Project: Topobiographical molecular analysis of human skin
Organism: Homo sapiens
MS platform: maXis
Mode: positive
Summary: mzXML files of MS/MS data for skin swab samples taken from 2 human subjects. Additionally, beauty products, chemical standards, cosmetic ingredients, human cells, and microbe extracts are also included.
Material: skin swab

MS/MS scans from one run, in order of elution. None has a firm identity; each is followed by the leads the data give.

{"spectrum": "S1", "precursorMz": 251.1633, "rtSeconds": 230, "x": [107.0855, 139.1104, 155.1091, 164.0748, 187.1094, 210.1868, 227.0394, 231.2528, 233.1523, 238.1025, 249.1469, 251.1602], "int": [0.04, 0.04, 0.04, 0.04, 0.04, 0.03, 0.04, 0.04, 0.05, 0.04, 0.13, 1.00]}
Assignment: Tentative composition C15H23O3+. A better scan would help confirm this.

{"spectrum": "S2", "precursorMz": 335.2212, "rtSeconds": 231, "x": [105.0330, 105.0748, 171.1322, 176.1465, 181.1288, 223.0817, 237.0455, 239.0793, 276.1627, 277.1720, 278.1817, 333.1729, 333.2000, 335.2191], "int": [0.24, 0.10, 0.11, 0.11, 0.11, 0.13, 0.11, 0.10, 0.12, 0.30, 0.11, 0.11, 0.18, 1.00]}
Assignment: Tentative composition C20H31O4+. A better scan would help confirm this.

{"spectrum": "S3", "precursorMz": 315.2660, "rtSeconds": 236, "x": [105.0344, 107.0402, 108.0877, 120.0708, 128.9997, 135.0808, 149.0567, 151.0796, 153.0287, 158.0846, 212.2008, 213.2038, 219.0948, 298.1681], "int": [0.12, 0.05, 0.06, 0.05, 0.05, 0.06, 0.22, 0.06, 0.05, 0.05, 1.00, 0.14, 0.05, 0.05], "assignment": ["C7H5O+", "", "", "", "", "C9H11O+ loss of C8H24N2O2", "", "", "", "", "C13H26NO+ loss of C4H9NO2", "", "", ""]}
Assignment: The ion is C17H35N2O3+. A better scan would help confirm this.
Chance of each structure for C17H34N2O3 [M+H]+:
- 2-[3-(decanoylamino)propyl-dimethylazaniumyl]acetate, CCCCCCCCCC(=O)NCCC[N+](C)(C)CC(=O)[O-] 0.43
- none of these 0.57
